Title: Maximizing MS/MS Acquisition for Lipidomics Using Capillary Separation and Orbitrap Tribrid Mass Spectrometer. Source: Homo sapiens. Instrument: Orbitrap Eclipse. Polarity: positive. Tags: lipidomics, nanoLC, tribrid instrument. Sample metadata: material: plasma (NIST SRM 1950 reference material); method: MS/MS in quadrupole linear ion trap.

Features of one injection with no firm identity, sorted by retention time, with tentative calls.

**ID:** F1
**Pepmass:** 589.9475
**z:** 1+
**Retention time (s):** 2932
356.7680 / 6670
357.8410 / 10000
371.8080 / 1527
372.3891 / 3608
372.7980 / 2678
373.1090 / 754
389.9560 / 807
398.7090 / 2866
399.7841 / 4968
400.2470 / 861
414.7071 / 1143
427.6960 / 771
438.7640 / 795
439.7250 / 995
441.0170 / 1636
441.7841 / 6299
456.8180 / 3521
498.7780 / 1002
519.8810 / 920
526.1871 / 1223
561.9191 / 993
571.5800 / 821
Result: Likely inorganic or metal-containing ion. Estimated probability 0.65.

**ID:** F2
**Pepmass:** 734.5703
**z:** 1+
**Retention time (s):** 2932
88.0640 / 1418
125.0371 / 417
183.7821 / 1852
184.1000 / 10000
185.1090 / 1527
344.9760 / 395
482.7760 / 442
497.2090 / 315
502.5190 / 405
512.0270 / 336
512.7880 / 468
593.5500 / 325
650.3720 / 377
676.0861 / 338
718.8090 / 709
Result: Tentative composition C40H81NO8P+. Class: Glycerophospholipids. Estimated probability 0.87.

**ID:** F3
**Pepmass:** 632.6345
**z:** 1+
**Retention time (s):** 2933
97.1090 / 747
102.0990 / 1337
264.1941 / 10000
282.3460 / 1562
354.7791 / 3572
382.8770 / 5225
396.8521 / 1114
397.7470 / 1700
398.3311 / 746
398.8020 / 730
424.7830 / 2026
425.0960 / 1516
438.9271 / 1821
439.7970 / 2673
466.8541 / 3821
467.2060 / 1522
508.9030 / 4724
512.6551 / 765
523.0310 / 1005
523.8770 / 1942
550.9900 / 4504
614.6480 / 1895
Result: Tentative composition C42H82NO2+. Some main peaks are unassigned, so the spectrum may be mixed.

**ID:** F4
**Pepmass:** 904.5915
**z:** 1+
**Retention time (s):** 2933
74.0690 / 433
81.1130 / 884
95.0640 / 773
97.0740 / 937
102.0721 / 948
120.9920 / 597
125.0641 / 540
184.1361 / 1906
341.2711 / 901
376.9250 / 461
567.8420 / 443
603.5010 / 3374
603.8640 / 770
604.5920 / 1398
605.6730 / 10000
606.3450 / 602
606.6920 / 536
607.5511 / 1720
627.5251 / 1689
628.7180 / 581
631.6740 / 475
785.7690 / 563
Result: Tentative composition C47H87NO13P+.

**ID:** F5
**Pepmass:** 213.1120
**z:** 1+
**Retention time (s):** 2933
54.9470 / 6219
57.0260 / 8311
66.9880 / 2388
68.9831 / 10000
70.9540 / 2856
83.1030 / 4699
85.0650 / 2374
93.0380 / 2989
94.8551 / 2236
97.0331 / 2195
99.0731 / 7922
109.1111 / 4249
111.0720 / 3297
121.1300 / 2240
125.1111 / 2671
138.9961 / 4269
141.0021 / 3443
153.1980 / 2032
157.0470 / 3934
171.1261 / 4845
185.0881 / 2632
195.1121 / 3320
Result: Tentative composition C11H17O4+. Some main peaks are unassigned, so the spectrum may be mixed.

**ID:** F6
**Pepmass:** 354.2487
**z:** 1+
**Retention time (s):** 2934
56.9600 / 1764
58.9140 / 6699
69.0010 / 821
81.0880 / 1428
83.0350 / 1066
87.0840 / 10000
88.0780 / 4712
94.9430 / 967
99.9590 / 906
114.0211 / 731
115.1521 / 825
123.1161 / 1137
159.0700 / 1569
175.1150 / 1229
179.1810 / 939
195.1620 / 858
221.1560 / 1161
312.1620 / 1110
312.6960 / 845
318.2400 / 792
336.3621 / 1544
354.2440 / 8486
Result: No confident match or formula.

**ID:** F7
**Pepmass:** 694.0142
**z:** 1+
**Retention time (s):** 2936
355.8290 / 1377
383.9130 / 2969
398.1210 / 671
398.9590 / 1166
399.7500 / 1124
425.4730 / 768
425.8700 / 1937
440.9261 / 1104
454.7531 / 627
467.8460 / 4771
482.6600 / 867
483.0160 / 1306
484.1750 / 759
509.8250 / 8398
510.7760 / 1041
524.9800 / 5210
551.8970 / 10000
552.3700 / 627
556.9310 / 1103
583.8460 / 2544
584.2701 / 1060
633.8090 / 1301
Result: Likely inorganic or metal-containing ion. Estimated probability 0.65.

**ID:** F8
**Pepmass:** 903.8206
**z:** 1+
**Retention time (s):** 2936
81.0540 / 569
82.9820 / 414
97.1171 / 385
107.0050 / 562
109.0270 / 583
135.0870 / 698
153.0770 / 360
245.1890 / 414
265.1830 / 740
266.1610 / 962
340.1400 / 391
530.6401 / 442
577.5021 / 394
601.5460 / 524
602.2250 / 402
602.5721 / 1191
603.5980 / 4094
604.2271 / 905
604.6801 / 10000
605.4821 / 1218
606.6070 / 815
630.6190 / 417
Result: Tentative composition C57H108NO6+. The selected precursor is its M+1 isotope peak.

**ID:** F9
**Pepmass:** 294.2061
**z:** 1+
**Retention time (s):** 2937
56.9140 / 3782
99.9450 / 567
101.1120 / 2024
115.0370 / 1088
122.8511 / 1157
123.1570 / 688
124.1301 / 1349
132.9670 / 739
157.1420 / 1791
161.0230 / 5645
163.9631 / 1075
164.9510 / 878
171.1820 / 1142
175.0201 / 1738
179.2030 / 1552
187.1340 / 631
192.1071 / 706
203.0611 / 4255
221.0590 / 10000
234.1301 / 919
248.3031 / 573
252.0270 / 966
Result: Tentative composition C17H28NO3+. Some main peaks are unassigned, so the spectrum may be mixed.

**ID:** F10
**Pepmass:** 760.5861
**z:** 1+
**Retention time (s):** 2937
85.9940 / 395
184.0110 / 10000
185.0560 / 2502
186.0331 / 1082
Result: The ion is C42H83NO8P+. A better scan would help confirm this. Some main peaks are unassigned, so the spectrum may be mixed.

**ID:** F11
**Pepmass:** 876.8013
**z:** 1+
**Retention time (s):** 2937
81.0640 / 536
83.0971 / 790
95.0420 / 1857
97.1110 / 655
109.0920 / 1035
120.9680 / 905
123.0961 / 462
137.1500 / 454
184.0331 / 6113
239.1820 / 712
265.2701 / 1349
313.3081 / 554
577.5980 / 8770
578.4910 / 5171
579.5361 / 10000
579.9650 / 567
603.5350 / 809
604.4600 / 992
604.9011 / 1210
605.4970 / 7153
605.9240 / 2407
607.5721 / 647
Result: The ion is C55H106NO6+.

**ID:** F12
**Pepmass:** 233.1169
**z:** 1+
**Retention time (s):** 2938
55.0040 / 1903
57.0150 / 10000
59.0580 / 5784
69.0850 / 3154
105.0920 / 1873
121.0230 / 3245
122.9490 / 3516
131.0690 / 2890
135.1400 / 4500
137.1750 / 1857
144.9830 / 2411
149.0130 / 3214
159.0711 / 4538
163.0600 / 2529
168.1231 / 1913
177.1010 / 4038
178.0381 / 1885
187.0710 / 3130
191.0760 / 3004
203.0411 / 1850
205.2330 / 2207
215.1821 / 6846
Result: Precursor loses H3PO4 to 135.1400.

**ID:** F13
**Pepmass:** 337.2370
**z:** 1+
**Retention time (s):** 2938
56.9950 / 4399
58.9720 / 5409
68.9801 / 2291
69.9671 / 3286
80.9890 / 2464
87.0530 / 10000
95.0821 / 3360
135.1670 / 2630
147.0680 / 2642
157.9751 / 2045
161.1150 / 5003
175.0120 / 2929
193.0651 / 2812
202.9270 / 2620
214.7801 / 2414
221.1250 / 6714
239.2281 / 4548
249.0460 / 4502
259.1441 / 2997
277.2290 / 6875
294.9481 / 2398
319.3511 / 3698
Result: Tentative composition C20H33O4+. Some main peaks are unassigned, so the spectrum may be mixed.

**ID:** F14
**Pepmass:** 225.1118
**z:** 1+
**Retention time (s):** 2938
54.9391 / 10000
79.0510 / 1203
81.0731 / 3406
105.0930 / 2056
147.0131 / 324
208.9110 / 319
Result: The ion is C12H17O4+. A better scan would help confirm this. Some main peaks are unassigned, so the spectrum may be mixed.

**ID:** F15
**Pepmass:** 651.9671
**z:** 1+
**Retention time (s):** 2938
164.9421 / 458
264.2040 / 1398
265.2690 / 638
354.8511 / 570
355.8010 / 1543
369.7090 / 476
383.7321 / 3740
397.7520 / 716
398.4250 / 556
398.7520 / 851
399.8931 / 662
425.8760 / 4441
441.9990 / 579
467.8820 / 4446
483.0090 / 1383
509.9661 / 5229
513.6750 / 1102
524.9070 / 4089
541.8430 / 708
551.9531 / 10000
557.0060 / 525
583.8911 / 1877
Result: Likely inorganic or metal-containing ion. Estimated probability 0.65.

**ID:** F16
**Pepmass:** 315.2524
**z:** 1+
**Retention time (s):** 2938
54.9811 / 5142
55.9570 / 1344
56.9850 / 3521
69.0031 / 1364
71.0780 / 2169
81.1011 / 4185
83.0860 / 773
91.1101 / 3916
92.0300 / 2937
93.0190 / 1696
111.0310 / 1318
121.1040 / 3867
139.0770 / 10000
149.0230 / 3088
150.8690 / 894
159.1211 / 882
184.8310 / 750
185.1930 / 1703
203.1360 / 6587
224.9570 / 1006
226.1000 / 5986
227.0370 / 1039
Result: Tentative composition C18H35O4+. This spectrum alone may not be enough to confirm it. Some main peaks are unassigned, so the spectrum may be mixed.

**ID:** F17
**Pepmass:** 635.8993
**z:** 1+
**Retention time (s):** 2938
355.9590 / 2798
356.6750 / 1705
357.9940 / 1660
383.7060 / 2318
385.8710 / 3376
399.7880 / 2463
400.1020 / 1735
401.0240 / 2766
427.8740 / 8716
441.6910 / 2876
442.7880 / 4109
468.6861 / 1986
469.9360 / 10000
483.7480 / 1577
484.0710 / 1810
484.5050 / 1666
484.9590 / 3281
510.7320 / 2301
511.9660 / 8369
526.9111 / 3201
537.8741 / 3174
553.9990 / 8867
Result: Likely inorganic or metal-containing ion. Estimated probability 0.65.

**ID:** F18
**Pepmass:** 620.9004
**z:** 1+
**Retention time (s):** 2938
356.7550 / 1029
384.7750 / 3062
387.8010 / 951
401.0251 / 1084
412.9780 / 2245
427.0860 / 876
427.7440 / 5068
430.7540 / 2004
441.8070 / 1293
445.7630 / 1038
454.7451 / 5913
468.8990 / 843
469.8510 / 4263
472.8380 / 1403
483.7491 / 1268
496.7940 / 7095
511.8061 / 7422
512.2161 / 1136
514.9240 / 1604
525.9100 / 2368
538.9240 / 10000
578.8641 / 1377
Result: Likely inorganic or metal-containing ion. Estimated probability 0.65.

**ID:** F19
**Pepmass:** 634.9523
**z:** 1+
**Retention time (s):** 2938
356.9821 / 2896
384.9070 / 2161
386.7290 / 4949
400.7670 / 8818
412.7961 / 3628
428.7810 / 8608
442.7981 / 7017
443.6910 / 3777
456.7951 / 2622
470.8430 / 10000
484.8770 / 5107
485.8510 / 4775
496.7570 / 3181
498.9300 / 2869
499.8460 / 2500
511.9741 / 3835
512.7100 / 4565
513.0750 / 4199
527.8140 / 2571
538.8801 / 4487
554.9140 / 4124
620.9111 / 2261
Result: Likely inorganic or metal-containing ion. Estimated probability 0.65.

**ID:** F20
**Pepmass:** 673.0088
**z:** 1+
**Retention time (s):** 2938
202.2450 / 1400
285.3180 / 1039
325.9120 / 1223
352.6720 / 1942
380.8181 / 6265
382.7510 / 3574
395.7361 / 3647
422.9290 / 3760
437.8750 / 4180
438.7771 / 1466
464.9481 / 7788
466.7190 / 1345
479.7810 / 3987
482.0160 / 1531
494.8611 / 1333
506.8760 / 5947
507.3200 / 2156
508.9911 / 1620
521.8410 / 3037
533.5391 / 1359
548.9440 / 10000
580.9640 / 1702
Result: Likely inorganic or metal-containing ion. Estimated probability 0.65.

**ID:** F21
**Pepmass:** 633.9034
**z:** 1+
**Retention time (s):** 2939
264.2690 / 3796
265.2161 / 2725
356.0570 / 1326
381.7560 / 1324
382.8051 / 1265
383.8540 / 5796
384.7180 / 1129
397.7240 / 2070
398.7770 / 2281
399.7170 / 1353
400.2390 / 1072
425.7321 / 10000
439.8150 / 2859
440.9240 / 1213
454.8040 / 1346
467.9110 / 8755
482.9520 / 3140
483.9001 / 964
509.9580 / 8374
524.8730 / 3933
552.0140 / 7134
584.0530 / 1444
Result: Likely inorganic or metal-containing ion. Estimated probability 0.65.

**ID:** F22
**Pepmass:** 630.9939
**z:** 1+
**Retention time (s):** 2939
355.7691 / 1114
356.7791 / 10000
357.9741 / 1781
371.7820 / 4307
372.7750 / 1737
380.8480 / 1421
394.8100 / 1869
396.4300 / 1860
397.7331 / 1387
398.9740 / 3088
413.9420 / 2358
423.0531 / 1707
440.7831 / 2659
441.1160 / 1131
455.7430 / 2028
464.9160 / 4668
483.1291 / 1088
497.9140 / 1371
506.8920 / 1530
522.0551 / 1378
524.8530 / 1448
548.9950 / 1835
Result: Likely inorganic or metal-containing ion. Estimated probability 0.65.
